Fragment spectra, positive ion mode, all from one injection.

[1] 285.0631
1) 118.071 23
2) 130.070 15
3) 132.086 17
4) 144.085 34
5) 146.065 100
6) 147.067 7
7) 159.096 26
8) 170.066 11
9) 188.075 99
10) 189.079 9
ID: Tentative composition C11H14N2O5P+. Much of the strong signal is not assigned to this ion. Elutes at 91 s.

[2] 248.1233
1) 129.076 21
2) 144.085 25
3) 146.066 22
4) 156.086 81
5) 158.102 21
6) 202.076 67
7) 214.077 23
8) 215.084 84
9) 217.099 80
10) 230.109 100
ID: Likely metal adduct ion. Elutes at 163 s.

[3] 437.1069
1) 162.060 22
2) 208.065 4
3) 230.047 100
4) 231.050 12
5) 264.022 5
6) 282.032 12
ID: Candidate ion formulas, none certain: C16H25N2O8S2+, score 0.08. Elutes at 170 s.

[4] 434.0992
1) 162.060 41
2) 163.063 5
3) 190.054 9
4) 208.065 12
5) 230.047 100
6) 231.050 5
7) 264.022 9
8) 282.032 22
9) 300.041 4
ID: Candidate ion formulas, none certain: C15H21N3O10P+, score 0.25. Elutes at 172 s.

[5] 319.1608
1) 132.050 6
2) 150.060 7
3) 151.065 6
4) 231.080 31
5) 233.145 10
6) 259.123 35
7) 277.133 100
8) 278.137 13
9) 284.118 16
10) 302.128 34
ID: Likely metal adduct ion. Elutes at 177 s.

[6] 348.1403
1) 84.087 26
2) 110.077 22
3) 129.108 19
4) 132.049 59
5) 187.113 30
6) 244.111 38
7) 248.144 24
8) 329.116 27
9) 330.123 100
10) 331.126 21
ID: Reads as calcium adduct ion (CaC13H28N2O4S+). Elutes at 185 s.

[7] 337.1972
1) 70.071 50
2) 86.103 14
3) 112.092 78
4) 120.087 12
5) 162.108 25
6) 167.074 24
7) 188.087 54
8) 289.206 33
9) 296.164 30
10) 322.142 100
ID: Reads as calcium adduct ion (CaC14H35NO3S+). Elutes at 187 s.

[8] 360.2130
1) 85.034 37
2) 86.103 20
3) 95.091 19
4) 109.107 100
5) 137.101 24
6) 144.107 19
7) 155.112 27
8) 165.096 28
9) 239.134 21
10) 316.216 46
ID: The ion is C16H30N3O6+. This scan alone may not settle the call. Much of the strong signal is not assigned to this ion. Elutes at 189 s.

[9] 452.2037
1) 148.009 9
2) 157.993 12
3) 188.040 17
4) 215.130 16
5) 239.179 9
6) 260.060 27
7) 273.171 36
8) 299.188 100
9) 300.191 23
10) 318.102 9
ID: Candidate ion formulas, none certain: C25H30N3O3S+, score 0.09. Elutes at 214 s.

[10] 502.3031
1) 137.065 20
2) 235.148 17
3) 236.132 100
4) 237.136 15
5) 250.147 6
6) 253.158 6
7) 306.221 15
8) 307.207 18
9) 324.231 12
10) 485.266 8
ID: Candidate ion formulas, none certain: C29H44NO4S+, score 0.13. Elutes at 215 s.

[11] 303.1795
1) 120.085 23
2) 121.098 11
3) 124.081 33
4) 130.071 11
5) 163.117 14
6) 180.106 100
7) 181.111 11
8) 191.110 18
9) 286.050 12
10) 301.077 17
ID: Tentative composition C11H23N6O4+. This spectrum alone may not be enough to confirm it. Much of the strong signal is not assigned to this ion. Elutes at 228 s.

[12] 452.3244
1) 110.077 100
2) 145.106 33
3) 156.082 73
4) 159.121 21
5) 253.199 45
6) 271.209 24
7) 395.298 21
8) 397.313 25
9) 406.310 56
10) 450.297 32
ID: By mass alone: 156.082 C11H10N+. Elutes at 275 s.

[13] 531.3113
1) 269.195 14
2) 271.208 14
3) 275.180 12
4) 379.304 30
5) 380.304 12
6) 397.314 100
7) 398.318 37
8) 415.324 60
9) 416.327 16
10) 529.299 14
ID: Tentative composition C27H48O8P+. This scan alone may not settle the call. Much of the strong signal is not assigned to this ion. Elutes at 289 s.

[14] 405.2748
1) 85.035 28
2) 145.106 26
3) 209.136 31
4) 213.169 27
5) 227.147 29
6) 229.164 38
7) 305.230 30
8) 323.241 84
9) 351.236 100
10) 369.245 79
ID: Tentative composition C21H38N2NaO4+. This spectrum alone may not be enough to confirm it. Elutes at 296 s.

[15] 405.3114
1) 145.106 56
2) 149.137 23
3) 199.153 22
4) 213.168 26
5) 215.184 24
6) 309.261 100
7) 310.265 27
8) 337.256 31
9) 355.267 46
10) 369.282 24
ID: Tentative composition C27H42NaO+. This ion alone may not settle the call. Much of the strong signal is not assigned to this ion. Elutes at 407 s.

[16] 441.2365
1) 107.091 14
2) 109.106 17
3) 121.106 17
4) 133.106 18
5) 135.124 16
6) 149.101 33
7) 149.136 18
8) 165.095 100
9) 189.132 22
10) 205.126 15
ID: Unknown. Elutes at 421 s.

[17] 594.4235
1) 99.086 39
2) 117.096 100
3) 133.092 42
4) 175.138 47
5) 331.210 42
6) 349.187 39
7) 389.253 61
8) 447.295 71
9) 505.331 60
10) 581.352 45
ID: No confident match or formula. Elutes at 535 s.

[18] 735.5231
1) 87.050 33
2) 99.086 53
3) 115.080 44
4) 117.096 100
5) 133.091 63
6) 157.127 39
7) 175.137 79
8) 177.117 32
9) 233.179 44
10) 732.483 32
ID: No confident match or formula. Elutes at 580 s.

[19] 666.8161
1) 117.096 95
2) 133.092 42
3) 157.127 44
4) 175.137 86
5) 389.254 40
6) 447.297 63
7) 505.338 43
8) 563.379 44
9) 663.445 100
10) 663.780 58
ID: Likely inorganic or metal-containing ion. This scan alone may not settle the call. Elutes at 603 s.

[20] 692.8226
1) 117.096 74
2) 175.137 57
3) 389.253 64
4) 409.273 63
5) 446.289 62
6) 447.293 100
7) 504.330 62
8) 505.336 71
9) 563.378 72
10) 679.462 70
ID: Likely inorganic or metal-containing ion. This scan alone may not settle the call. Elutes at 632 s.

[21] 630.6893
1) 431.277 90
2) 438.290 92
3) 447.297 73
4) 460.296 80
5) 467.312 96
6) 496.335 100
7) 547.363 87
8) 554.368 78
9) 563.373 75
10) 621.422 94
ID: Likely inorganic or metal-containing ion. This scan alone may not settle the call. Elutes at 697 s.

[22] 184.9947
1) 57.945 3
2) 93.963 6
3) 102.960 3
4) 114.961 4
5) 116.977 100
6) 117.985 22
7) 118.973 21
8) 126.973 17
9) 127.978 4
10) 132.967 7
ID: Likely inorganic or metal-containing ion. Elutes at 741 s.

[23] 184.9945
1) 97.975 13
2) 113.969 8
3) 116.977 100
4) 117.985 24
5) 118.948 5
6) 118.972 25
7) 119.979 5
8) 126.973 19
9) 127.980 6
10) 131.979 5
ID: Likely inorganic or metal-containing ion. Elutes at 745 s.

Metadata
Organism: Mus musculus
Mass spectrometer: impact
Study design: Fecal metabolomics of mice infected with Trypanosoma cruzi (Chagas disease model) compared with uninfected mice. Feces were collected repeatedly from before infection up to 90 days post-infection.
Health: Chagas disease (infected)
Method: LC-MS C18 positive ESI, maXis Impact
Infection phase: post
Time: day 3 post-infection
Extract: 50% methanol
Latitude and longitude as deposited: 32.84 N, 117.26 W
Treatment: Trypanosoma cruzi infection (CL+Luc)
Material: feces
